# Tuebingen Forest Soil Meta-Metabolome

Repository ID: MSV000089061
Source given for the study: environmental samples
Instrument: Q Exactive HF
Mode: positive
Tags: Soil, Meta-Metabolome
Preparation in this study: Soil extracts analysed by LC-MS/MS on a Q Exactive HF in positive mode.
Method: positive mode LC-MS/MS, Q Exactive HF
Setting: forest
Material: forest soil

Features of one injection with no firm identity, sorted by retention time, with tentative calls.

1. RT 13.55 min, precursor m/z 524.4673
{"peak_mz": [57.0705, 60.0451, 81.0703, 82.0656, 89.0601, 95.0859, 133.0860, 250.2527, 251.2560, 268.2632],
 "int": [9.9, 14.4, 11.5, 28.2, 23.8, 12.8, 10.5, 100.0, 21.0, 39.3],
 "ann": ["C4H9+", "C2H6NO+", "C6H9+", "C5H8N+", "", "C7H11+", "", "C17H32N+", "", "C17H34NO+"]}
Result: Likely the lipid Cer 32:2;O3 (C32H61NO4, [M+H]+). Confidence 0.78.

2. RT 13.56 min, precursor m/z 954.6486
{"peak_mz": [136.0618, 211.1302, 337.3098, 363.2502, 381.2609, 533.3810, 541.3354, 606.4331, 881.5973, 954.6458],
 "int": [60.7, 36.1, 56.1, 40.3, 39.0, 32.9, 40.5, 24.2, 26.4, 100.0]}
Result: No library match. No formula scored well.

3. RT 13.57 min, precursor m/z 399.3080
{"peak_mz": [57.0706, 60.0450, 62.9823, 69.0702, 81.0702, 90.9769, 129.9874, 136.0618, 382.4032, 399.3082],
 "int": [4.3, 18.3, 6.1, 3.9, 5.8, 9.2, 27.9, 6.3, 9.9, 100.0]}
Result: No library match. No formula scored well. Fragments with one fitting formula: 81.0702 C6H9+, 69.0702 C5H9+.

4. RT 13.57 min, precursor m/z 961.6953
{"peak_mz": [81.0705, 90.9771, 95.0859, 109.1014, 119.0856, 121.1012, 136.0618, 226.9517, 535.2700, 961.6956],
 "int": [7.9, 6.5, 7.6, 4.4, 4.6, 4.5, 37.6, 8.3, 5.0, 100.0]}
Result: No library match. No formula scored well. Fragments with one fitting formula: 119.0856 C9H11+, 109.1014 C8H13+, 95.0859 C7H11+.

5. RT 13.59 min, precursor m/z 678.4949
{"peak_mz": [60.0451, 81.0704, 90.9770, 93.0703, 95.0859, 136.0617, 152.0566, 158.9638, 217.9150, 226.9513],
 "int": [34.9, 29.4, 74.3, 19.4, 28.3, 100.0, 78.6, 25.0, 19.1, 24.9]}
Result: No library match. No formula scored well. Fragments with one fitting formula: 95.0859 C7H11+, 93.0703 C7H9+, 81.0704 C6H9+.

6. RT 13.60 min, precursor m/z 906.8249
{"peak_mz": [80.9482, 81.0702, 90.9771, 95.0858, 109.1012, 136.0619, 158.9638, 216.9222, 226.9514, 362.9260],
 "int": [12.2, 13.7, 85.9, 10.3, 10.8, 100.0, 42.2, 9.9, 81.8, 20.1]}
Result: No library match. No formula scored well. Fragments with one fitting formula: 109.1012 C8H13+, 95.0858 C7H11+, 81.0702 C6H9+.

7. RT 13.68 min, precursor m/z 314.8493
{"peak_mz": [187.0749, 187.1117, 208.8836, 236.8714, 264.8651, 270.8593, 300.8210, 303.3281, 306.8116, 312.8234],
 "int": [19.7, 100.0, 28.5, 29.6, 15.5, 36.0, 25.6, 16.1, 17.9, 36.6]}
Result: Reads as inorganic or metal-containing ion. Confidence 0.65.

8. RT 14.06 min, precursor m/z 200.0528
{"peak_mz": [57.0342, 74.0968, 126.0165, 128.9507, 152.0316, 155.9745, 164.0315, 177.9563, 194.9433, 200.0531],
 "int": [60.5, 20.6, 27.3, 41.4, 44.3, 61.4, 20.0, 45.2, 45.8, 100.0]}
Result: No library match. No formula scored well. Neutral losses: 2 H2O to 164.0315.

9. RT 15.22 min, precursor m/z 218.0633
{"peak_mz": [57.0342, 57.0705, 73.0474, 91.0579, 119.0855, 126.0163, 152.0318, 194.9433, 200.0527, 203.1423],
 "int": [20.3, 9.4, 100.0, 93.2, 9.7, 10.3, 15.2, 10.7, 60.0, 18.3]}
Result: The ion is C6H13NNaO6+. This ion alone may not settle the call. Much of the strong signal is not assigned to this ion.

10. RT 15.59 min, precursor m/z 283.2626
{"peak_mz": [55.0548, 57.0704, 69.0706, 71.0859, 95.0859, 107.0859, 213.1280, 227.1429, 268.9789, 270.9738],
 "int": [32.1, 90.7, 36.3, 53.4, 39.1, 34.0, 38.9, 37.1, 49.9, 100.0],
 "ann": ["C4H7+", "C4H9+", "C5H9+", "C5H11+", "C7H11+", "C8H11+", "", "", "", ""]}
Result: Ion formula probably C18H35O2+. Confidence 0.87.

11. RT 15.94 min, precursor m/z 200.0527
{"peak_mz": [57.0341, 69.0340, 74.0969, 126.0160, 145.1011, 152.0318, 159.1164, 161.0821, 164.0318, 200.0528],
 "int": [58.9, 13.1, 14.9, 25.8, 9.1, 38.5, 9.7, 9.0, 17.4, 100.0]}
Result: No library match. No formula scored well. Neutral losses: 2 H2O to 164.0318. Fragments with one fitting formula: 69.0340 C4H5O+.

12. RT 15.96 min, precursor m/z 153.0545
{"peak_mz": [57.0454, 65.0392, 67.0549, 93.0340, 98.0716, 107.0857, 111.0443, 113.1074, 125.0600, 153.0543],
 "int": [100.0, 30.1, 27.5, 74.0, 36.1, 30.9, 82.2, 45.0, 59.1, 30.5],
 "ann": ["", "C5H5+ loss of C3H4O3", "C5H7+ loss of C3H2O3", "C6H5O+ loss of C2H4O2", "", "", "C6H7O2+ loss of C2H2O", "", "C7H9O2+ loss of CO", "precursor"]}
Result: The ion is C8H9O3+. Confidence 1.00.
Chance of each structure for C8H8O3 [M+H]+: Tetrahydrophthalic anhydride, O=C1OC(=O)C2CC=CCC12, p=0.10; 2,6,6a,6b-tetrahydro-1aH-oxireno[2,3-e][2]benzofuran-4-one, O=C1OCC2C1=CCC1OC12, p=0.04; 7-methylidene-3,9-dioxatricyclo[4.3.0.02,4]nonan-8-one, C=C1C(=O)OC2C1CC1OC12, p=0.04; not listed, p=0.82
